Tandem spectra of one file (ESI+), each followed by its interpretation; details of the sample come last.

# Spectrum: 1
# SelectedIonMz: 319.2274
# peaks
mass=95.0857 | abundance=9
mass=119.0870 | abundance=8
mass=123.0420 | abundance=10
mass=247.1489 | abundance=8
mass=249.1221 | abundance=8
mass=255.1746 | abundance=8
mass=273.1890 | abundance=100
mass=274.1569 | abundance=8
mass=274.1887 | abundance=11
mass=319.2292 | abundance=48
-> Tentative composition C20H31O3+. This scan alone may not settle the call. Much of the strong signal is not assigned to this ion. RT 352 s.

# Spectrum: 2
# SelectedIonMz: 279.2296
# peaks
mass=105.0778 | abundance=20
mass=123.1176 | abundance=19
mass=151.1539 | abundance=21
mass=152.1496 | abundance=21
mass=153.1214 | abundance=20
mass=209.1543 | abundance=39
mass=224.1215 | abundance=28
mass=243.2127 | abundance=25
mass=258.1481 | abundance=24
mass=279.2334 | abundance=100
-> The ion is C18H31O2+. This scan alone may not settle the call. Much of the strong signal is not assigned to this ion. RT 352 s.

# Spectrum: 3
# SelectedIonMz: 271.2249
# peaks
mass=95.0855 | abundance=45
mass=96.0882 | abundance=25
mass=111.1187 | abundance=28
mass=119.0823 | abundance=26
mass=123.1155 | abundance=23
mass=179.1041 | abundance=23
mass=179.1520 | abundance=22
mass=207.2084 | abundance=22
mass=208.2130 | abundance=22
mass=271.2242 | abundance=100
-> Tentative composition C16H31O3+. This scan alone may not settle the call. RT 354 s.

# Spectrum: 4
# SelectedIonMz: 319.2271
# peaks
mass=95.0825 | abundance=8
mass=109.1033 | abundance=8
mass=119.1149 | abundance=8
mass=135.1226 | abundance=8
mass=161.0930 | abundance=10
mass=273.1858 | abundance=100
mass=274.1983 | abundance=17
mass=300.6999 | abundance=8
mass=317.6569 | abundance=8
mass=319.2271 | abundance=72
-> C20H31O3+; most likely C20H30O3 as [M+H]+. No structure assigned. RT 355 s.
Ranked candidates for C20H30O3 [M+H]+: ethyl 8-(4-tert-butylphenyl)-8-oxooctanoate, CCOC(=O)CCCCCCC(=O)c1ccc(C(C)(C)C)cc1, p=21% | ethyl 7-oxo-7-(4-pentylphenyl)heptanoate, CCCCCc1ccc(C(=O)CCCCCC(=O)OCC)cc1, p=12% | ethyl 2-[2-(3-phenylpropyl)hexyl]oxirane-2-carboxylate, CCCCC(CCCc1ccccc1)CC1(C(=O)OCC)CO1, p=7% | ethyl 6-(4-hexylphenyl)-6-oxohexanoate, CCCCCCc1ccc(C(=O)CCCCC(=O)OCC)cc1, p=3% | not listed, p=57%
Peak formulas, by exact mass: 273.1858: C18H25O2+ (C2H6O lost) | 319.2271: C20H31O3+ precursor

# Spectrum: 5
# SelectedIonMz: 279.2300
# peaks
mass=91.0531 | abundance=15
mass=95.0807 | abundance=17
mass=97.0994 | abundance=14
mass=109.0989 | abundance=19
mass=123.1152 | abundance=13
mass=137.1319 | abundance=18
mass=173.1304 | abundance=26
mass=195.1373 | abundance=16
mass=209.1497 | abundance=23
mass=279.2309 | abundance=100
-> Tentative composition C18H31O2+. RT 355 s.

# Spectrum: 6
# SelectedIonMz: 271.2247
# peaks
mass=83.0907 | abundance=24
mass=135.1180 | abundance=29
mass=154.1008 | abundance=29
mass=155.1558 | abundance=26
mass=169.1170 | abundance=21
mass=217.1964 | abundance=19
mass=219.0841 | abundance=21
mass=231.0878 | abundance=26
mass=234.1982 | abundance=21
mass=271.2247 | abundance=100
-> Tentative composition C16H31O3+. This scan alone may not settle the call. RT 356 s.

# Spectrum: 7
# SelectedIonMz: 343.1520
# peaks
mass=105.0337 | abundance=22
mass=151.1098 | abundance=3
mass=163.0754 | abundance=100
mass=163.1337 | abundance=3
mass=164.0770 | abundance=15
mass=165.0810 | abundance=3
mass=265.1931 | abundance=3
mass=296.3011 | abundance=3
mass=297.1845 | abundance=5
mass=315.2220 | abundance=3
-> Likely Di(propylene glycol) dibenzoate, CC(COCC(C)OC(=O)c1ccccc1)OC(=O)c1ccccc1 or a close isomer (C20H22O5, [M+H]+). This scan alone may not settle the call. RT 356 s.
Ranked candidates for C20H22O5 [M+H]+: Di(propylene glycol) dibenzoate, CC(COCC(C)OC(=O)c1ccccc1)OC(=O)c1ccccc1, p=47% | 2-(2-benzoyloxypropoxy)propyl benzoate, CC(COC(=O)c1ccccc1)OCC(C)OC(=O)c1ccccc1, p=7% | 3-(3-benzoyloxypropoxy)propyl benzoate, O=C(OCCCOCCCOC(=O)c1ccccc1)c1ccccc1, p=7% | not listed, p=39%
Peak formulas, by exact mass: 105.0337: C7H5O+ | 163.0754: C10H11O2+

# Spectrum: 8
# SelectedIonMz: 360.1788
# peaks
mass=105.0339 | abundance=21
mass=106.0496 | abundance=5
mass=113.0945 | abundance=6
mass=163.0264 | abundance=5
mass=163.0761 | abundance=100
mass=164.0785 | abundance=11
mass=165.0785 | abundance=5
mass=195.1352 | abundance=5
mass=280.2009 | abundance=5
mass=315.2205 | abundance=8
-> Tentative composition C20H26NO5+. This scan alone may not settle the call. RT 357 s.
Peak formulas, by exact mass: 105.0339: C7H5O+ | 106.0496: C3H8NO3+ | 113.0945: C7H13O+ | 163.0761: C10H11O2+

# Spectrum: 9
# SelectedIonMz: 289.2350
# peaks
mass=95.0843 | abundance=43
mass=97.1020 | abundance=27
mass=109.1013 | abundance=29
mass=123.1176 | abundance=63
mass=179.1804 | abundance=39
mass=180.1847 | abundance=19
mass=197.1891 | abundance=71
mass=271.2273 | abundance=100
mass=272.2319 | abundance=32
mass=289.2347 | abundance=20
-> Tentatively the lipid MG 13:0 (C16H32O4, [M+H]+). RT 358 s.
Peak formulas, by exact mass: 95.0843: C7H11+ | 97.1020: C7H13+ | 109.1013: C8H13+ | 123.1176: C9H15+ | 179.1804: C13H23+ | 197.1891: C13H25O+ (C3H8O3 lost) | 271.2273: C16H31O3+ (H2O lost) | 289.2347: C16H33O4+ precursor

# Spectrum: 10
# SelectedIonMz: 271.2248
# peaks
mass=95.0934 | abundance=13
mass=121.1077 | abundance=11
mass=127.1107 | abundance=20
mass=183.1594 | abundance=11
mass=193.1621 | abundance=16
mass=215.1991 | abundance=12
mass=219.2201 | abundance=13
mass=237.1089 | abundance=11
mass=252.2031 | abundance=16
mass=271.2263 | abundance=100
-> Tentative composition C16H31O3+. This scan alone may not settle the call. RT 358 s.

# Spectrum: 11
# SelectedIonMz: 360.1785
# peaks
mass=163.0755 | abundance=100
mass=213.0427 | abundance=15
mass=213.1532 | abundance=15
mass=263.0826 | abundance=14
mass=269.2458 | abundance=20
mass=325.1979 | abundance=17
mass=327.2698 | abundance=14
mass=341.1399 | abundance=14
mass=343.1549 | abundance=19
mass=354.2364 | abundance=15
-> Tentative composition C20H26NO5+. This scan alone may not settle the call. Much of the strong signal is not assigned to this ion. RT 358 s.

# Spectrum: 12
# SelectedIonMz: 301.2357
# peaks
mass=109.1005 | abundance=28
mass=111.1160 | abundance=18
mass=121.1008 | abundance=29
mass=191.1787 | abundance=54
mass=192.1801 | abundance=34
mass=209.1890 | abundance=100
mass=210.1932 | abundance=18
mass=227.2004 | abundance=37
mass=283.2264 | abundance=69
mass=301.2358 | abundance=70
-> C17H33O4+; most likely C17H32O4 as [M+H]+. No structure assigned. Likely class: Glycerolipids. RT 359 s.
Peak formulas, by exact mass: 109.1005: C8H13+ | 111.1160: C8H15+ | 121.1008: C9H13+ | 191.1787: C14H23+ | 209.1890: C14H25O+ (C3H8O3 lost) | 227.2004: C14H27O2+ (C3H6O2 lost) | 283.2264: C17H31O3+ (H2O lost) | 301.2358: C17H33O4+ precursor

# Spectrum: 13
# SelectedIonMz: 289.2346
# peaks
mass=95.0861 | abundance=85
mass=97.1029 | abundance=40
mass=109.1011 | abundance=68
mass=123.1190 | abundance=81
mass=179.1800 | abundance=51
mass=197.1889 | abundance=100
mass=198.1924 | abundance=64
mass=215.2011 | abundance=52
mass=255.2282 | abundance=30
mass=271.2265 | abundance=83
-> Tentatively the lipid MG 13:0 (C16H32O4, [M+H]+). RT 359 s.
Peak formulas, by exact mass: 95.0861: C7H11+ | 97.1029: C7H13+ | 109.1011: C8H13+ | 179.1800: C13H23+ | 197.1889: C13H25O+ (C3H8O3 lost) | 215.2011: C13H27O2+ (C3H6O2 lost) | 271.2265: C16H31O3+ (H2O lost)

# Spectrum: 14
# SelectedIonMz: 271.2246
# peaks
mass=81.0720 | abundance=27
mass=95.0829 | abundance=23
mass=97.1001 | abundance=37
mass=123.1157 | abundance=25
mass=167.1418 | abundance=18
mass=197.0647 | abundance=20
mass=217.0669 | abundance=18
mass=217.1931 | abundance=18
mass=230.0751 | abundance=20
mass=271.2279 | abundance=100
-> Tentative composition C16H31O3+. This scan alone may not settle the call. Much of the strong signal is not assigned to this ion. RT 359 s.

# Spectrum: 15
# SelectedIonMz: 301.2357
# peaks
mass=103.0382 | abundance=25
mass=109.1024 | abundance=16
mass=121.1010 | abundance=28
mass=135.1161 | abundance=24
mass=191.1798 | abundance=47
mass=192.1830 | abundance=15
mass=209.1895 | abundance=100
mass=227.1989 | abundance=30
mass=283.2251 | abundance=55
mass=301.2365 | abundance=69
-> C17H33O4+; most likely C17H32O4 as [M+H]+. No structure assigned. Likely class: Glycerolipids. RT 360 s.
Peak formulas, by exact mass: 103.0382: C4H7O3+ | 109.1024: C8H13+ | 121.1010: C9H13+ | 135.1161: C10H15+ | 191.1798: C14H23+ | 209.1895: C14H25O+ (C3H8O3 lost) | 227.1989: C14H27O2+ (C3H6O2 lost) | 283.2251: C17H31O3+ (H2O lost) | 301.2365: C17H33O4+ precursor

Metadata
Sample origin: Homo sapiens
MS platform: maXis
This injection: clinical group: healthy; time: Week 3; material: skin swab, chest; method: reverse phase C18, positive ESI, Maxis Impact II
Dataset: Lululemon clothes study
Repository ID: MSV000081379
